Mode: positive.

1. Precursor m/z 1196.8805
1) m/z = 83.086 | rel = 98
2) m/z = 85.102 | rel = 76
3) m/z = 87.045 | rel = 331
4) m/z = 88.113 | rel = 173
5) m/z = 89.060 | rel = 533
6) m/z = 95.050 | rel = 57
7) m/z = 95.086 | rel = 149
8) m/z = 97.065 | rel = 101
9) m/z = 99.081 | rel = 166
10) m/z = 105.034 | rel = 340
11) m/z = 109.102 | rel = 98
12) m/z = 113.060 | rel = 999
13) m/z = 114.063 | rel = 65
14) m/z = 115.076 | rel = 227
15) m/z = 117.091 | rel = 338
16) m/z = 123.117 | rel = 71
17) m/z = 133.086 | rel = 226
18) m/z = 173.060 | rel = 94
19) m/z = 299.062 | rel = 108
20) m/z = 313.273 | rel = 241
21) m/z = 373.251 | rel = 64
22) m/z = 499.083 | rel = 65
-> By mass alone: 89.060 C4H9O2+, 88.113 C5H14N+, 87.045 C4H7O2+. Formula: undetermined. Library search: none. Retention 2206 s.

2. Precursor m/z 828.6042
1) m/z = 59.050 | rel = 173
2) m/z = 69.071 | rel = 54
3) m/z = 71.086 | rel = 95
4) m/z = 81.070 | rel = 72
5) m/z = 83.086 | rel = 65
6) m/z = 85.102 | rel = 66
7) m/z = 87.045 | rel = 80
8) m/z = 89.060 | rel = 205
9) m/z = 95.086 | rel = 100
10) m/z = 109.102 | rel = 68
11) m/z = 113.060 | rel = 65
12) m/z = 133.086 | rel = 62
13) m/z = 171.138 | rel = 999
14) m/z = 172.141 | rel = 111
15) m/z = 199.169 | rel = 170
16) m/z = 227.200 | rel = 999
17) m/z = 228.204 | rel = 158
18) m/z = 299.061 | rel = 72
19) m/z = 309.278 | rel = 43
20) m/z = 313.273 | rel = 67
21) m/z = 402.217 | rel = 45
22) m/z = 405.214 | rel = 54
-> By mass alone: 89.060 C4H9O2+, 71.086 C5H11+, 59.050 C3H7O+. Formula: undetermined. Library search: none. Retention 2207 s.

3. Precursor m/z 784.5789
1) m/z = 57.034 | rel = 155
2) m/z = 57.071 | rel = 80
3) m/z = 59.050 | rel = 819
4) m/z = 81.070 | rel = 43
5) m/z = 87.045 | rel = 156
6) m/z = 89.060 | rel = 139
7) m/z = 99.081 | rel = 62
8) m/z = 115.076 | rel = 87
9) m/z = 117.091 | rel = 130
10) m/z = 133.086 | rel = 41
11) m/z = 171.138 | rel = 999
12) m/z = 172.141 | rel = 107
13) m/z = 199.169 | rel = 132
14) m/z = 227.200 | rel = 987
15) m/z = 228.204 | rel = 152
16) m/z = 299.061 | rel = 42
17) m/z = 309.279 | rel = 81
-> By mass alone: 87.045 C4H7O2+, 59.050 C3H7O+, 57.034 C3H5O+. Formula: undetermined. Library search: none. Retention 2208 s.

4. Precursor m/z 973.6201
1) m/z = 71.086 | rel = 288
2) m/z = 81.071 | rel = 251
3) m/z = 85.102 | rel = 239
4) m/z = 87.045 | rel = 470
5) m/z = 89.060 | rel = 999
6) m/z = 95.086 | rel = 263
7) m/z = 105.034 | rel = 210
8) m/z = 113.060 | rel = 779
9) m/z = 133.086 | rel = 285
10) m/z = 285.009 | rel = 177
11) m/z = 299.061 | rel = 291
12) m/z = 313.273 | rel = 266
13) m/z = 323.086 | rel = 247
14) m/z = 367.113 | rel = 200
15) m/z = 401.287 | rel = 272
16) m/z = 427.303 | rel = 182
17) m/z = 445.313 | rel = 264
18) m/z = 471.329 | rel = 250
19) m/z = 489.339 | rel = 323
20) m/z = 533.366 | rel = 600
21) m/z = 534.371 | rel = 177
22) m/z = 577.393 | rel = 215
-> By mass alone: 89.060 C4H9O2+, 87.045 C4H7O2+, 71.086 C5H11+. Formula: undetermined. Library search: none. Retention 2209 s.

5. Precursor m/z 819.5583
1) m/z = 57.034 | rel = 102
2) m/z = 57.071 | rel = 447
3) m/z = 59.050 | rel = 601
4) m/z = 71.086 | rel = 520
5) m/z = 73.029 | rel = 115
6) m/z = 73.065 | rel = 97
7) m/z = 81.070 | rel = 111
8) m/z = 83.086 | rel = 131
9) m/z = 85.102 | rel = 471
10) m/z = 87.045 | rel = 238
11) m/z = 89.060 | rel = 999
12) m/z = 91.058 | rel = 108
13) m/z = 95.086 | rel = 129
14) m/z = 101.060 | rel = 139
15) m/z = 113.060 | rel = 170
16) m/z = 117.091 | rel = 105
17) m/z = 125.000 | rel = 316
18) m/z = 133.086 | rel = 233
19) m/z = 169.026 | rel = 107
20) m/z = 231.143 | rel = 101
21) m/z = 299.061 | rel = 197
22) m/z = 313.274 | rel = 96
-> By mass alone: 89.060 C4H9O2+, 71.086 C5H11+, 59.050 C3H7O+. Formula: undetermined. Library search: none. Retention 2211 s.

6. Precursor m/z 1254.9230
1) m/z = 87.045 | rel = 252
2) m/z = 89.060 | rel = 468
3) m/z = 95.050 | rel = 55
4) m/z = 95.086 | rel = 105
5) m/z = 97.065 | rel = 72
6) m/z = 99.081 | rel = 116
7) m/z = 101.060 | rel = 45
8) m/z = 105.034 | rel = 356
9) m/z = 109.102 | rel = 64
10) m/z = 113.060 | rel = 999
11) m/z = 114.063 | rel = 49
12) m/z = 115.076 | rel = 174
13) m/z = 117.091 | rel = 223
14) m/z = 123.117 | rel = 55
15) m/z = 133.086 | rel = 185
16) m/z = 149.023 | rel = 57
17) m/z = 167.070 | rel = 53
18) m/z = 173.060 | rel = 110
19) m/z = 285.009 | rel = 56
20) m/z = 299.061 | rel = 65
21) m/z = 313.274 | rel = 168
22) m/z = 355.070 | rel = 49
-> By mass alone: 89.060 C4H9O2+, 87.045 C4H7O2+. Formula: undetermined. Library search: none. Retention 2211 s.

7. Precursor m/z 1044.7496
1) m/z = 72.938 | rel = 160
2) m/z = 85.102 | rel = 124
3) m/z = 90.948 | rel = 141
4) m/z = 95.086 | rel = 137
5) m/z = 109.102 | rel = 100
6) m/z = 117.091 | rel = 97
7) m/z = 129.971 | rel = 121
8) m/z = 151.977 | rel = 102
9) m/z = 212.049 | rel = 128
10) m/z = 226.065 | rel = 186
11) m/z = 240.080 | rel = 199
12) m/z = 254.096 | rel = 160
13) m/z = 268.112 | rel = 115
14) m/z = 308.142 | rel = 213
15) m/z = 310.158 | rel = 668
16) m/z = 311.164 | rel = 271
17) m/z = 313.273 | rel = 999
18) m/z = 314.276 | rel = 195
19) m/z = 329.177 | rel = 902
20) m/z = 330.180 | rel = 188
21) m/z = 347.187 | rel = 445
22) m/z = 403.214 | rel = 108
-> By mass alone: 85.102 C6H13+. Formula: undetermined. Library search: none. Retention 2212 s.

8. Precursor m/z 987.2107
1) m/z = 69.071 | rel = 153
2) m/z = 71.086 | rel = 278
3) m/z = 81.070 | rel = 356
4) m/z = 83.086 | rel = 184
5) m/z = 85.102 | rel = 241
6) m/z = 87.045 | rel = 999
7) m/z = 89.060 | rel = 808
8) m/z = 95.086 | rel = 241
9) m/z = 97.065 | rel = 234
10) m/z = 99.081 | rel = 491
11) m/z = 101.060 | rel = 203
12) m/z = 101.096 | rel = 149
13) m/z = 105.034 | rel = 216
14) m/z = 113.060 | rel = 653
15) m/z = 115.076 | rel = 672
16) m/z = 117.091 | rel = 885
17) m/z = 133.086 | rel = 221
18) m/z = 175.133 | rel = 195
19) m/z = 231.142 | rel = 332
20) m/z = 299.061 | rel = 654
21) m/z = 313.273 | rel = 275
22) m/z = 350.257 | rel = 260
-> By mass alone: 89.060 C4H9O2+, 87.045 C4H7O2+, 71.086 C5H11+. Formula: undetermined. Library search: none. Retention 2214 s.

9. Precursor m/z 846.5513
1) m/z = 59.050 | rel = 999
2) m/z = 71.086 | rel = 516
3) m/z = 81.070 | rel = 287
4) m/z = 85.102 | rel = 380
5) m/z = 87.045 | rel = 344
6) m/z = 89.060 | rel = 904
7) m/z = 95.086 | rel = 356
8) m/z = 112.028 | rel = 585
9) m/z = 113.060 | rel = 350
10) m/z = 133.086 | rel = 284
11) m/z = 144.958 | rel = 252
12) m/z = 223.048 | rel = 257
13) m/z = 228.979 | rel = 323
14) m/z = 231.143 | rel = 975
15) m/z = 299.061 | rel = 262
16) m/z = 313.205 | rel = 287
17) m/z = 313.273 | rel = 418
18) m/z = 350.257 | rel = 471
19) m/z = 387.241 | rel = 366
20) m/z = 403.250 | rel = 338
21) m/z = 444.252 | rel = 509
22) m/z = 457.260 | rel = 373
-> By mass alone: 89.060 C4H9O2+, 71.086 C5H11+, 59.050 C3H7O+. Formula: undetermined. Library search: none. Retention 2216 s.

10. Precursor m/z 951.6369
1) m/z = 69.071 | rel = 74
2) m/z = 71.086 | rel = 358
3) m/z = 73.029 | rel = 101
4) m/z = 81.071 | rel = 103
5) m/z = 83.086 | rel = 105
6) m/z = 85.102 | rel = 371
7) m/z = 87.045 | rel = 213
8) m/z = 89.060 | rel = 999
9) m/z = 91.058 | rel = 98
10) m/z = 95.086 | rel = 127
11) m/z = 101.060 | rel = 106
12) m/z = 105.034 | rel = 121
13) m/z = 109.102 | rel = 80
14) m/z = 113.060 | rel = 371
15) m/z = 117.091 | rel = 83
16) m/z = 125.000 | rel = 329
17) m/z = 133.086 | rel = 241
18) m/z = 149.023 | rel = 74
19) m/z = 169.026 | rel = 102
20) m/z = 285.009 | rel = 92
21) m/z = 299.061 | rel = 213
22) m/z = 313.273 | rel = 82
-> By mass alone: 89.060 C4H9O2+, 85.102 C6H13+, 71.086 C5H11+. Formula: undetermined. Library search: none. Retention 2217 s.

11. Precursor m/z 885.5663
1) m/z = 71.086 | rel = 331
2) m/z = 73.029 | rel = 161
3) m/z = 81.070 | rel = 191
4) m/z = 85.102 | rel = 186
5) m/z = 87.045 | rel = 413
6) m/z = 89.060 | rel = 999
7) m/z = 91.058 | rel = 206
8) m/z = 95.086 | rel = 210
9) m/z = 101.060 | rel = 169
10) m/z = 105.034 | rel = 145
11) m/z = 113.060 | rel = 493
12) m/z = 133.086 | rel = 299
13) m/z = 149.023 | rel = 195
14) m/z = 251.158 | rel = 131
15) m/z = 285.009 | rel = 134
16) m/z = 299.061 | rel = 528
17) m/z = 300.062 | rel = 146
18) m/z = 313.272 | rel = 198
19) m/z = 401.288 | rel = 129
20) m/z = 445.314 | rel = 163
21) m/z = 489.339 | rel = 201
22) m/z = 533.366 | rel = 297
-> By mass alone: 89.060 C4H9O2+, 87.045 C4H7O2+, 71.086 C5H11+. Formula: undetermined. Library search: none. Retention 2219 s.

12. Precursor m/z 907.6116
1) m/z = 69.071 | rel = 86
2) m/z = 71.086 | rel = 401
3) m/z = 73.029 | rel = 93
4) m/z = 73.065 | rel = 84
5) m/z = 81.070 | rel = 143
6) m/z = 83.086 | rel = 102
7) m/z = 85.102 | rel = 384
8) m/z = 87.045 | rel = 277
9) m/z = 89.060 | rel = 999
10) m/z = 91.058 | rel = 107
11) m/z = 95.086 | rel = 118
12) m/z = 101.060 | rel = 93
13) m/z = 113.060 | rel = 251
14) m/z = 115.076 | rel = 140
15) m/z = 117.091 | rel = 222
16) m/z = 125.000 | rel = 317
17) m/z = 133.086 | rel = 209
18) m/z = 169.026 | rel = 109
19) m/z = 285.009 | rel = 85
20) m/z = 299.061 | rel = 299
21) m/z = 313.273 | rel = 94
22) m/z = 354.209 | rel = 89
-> Ion formula probably C44H92O16P+. Another ion of the same compound would help confirm this. (p = 0.67). Retention 2220 s.

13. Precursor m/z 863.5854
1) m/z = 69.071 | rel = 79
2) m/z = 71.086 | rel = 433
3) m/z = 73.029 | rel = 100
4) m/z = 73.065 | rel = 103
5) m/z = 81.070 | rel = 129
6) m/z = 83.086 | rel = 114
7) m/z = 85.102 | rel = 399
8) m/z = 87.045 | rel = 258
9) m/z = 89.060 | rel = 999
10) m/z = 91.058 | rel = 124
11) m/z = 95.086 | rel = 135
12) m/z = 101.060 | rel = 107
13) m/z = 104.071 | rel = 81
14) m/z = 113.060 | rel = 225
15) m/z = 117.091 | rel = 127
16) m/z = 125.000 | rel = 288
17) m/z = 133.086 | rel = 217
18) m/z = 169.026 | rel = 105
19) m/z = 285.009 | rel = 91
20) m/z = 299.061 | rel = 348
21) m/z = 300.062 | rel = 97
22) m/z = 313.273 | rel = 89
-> By mass alone: 89.060 C4H9O2+, 85.102 C6H13+, 71.086 C5H11+. Formula: undetermined. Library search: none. Retention 2221 s.

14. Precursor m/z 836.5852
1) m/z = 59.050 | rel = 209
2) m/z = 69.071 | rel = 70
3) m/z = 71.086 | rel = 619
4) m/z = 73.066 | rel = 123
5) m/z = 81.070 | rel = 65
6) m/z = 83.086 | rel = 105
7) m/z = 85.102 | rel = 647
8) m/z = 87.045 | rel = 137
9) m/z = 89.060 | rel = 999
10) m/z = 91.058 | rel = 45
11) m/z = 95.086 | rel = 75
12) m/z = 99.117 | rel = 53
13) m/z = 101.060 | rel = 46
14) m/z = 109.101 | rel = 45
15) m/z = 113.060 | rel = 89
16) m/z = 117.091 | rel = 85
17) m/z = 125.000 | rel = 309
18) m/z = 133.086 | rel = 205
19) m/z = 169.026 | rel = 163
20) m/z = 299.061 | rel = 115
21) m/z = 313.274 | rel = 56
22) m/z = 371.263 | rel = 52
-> By mass alone: 89.060 C4H9O2+, 85.102 C6H13+, 71.086 C5H11+. Formula: undetermined. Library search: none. Retention 2221 s.

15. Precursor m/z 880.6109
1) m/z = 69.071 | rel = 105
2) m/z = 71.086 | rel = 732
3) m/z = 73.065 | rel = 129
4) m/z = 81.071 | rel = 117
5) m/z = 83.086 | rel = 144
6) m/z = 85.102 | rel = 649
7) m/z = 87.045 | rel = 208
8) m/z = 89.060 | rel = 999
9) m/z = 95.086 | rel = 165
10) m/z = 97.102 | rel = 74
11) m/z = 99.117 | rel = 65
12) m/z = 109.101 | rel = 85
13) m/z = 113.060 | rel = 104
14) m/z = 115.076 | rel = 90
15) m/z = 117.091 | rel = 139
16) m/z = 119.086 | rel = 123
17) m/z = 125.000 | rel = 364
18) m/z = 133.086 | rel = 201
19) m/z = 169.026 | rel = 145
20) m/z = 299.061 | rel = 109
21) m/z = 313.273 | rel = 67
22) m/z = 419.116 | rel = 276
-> Ion formula probably C49H87NO10P+. This spectrum alone may not be enough to confirm it. (p = 0.54). Retention 2224 s.

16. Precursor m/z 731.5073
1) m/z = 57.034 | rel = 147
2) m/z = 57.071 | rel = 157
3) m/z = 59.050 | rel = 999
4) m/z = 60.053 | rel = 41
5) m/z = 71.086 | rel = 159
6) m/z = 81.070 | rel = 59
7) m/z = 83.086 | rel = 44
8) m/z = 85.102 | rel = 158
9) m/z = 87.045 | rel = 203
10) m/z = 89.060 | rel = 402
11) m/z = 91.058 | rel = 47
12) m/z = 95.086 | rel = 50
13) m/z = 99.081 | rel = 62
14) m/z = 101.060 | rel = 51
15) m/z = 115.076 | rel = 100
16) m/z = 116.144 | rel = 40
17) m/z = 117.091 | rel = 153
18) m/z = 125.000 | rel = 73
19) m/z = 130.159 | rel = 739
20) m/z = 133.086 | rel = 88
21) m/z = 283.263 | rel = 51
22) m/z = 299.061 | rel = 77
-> By mass alone: 130.159 C8H20N+, 89.060 C4H9O2+, 59.050 C3H7O+. Formula: undetermined. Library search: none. Retention 2226 s.

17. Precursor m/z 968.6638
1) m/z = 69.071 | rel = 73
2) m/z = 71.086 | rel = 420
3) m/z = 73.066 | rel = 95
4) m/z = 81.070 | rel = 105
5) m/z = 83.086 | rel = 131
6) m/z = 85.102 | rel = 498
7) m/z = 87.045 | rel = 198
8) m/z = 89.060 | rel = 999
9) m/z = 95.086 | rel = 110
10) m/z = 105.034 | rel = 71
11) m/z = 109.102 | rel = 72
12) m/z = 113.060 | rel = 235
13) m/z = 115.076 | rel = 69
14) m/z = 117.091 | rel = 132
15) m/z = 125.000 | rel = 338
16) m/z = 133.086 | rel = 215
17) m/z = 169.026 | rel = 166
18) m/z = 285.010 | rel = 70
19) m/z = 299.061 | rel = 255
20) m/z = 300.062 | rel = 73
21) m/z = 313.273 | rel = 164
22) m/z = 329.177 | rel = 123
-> By mass alone: 89.060 C4H9O2+, 85.102 C6H13+, 71.086 C5H11+. Formula: undetermined. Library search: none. Retention 2226 s.

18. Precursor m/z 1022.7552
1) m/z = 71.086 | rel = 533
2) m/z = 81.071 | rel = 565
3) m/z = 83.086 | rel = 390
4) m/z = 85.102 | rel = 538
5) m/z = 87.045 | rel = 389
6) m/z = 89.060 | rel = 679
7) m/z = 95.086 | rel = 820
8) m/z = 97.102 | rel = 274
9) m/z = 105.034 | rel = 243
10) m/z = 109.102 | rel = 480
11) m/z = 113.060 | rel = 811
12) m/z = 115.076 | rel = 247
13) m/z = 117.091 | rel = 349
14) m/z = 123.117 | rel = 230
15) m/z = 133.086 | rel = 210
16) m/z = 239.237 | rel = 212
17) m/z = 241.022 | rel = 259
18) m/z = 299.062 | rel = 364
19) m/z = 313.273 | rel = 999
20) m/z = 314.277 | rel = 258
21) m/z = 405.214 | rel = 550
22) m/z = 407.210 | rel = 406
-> Ion formula probably C51H108NO18+. This spectrum alone may not be enough to confirm it. (p = 0.56). Retention 2227 s.

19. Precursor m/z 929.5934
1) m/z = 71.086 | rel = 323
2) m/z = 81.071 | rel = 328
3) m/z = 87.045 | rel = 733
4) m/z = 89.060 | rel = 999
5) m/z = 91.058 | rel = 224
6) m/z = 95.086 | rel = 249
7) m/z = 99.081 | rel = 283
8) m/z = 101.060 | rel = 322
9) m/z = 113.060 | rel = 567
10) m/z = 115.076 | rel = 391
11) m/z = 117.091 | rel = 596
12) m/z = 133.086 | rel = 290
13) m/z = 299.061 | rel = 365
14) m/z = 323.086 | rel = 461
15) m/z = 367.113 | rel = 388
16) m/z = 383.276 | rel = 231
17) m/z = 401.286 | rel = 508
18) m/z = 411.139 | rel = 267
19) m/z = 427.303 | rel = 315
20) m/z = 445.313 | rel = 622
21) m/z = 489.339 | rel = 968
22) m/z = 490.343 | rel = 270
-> Likely formula C44H91O16P ([M+Na]+, ion C44H91NaO16P+). Another ion of the same compound would help confirm this. (p = 0.73). Retention 2228 s.

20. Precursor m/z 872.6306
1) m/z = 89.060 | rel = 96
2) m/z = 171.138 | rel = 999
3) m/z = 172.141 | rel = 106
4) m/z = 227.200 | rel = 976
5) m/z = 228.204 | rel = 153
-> [M+NH4]+ of C44H86O15; probably CCCCCCCCCCCC(=O)OCCOCCOCCOCCOCCOCCOCCOCCOCCOCCOCCOCCOC(=O)CCCCCCC or a near isomer. (p = 0.74). Retention 2230 s.
Chance of each structure for C44H86O15 [M+NH4]+: CCCCCCCCCCCC(=O)OCCOCCOCCOCCOCCOCCOCCOCCOCCOCCOCCOCCOC(=O)CCCCCCC 74%; CCCCCCCCCCCC(=O)OCCOCCOCCOCCOCCOCCOCCOCCOCCOCCOCCOCCOC(=O)C(CC)CCCC 3%; none of these 23%

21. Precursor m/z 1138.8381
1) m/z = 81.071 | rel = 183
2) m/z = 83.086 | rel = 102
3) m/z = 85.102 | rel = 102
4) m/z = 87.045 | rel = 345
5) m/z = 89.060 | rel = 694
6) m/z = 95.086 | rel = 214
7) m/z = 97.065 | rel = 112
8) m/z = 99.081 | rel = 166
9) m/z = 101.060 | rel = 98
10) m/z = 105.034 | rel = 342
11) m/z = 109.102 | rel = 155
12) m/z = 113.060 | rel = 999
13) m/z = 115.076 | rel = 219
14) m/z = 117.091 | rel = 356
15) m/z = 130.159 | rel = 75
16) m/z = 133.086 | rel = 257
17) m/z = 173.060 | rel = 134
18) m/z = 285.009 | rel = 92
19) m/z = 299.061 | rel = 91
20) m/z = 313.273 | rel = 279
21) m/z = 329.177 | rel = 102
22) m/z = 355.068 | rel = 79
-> By mass alone: 89.060 C4H9O2+, 87.045 C4H7O2+, 81.071 C6H9+. Formula: undetermined. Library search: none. Retention 2232 s.

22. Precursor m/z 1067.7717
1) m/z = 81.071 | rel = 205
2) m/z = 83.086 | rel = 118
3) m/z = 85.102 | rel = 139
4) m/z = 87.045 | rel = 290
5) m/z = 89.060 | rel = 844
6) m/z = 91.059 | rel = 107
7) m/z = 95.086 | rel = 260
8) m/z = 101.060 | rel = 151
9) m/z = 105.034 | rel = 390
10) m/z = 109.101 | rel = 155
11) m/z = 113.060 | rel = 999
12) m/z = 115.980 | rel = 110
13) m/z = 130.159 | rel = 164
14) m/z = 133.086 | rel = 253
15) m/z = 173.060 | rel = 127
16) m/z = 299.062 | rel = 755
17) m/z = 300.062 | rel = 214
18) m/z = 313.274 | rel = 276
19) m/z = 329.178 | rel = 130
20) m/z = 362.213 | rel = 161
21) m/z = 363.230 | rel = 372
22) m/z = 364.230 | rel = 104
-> By mass alone: 89.060 C4H9O2+, 87.045 C4H7O2+, 81.071 C6H9+. Formula: undetermined. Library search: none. Retention 2233 s.

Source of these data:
Source: Theonella swinhoei
MS platform: Q Exactive
Strain: yellow chemotype
Dataset: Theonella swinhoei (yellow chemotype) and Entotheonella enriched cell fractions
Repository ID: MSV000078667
